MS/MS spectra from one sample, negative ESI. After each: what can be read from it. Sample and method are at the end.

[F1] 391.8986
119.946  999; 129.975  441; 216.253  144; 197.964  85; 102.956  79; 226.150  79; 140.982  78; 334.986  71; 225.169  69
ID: Reads as inorganic or metal-containing ion. Observed at 1258 s. CE 25.

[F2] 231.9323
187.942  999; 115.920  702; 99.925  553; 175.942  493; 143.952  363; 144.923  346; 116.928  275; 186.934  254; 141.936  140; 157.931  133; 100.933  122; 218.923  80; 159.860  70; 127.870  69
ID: Reads as inorganic or metal-containing ion. Observed at 1258 s. CE 25.

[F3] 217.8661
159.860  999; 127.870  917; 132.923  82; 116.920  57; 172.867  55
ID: Reads as inorganic or metal-containing ion. Observed at 1258 s. CE 25.

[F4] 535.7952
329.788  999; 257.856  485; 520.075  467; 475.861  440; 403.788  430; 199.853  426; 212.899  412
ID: Reads as inorganic or metal-containing ion. Observed at 1259 s. CE 25.

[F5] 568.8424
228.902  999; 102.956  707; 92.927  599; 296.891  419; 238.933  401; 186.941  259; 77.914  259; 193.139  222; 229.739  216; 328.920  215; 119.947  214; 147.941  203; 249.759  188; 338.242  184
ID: Reads as inorganic or metal-containing ion. Observed at 1259 s. CE 25.

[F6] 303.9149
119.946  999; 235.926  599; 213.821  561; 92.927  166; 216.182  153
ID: Reads as inorganic or metal-containing ion. Observed at 1259 s. CE 25.

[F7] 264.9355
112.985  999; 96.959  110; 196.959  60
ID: Reads as inorganic or metal-containing ion. A better scan would help confirm this. The spectrum may be mixed. Observed at 1258 s. CE 25.

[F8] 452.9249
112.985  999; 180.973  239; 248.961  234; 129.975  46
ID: Reads as inorganic or metal-containing ion. Observed at 1259 s. CE 25.

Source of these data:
Source: Homo sapiens
Instrument: ABI Sciex 6600 TripleTOF
Preparation in this study: Cells washed with PBS, extracted with cold methanol/acetonitrile (1:1), dried, redissolved in acetonitrile/water; HILIC (BEH Amide) with ammonium acetate/hydroxide and acetonitrile gradient; AB Sciex 6600 TripleTOF, positive and negative modes.
Material: Cultured cells
Strain: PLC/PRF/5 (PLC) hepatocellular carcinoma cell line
Genotype: circLARP2 knockout
Sample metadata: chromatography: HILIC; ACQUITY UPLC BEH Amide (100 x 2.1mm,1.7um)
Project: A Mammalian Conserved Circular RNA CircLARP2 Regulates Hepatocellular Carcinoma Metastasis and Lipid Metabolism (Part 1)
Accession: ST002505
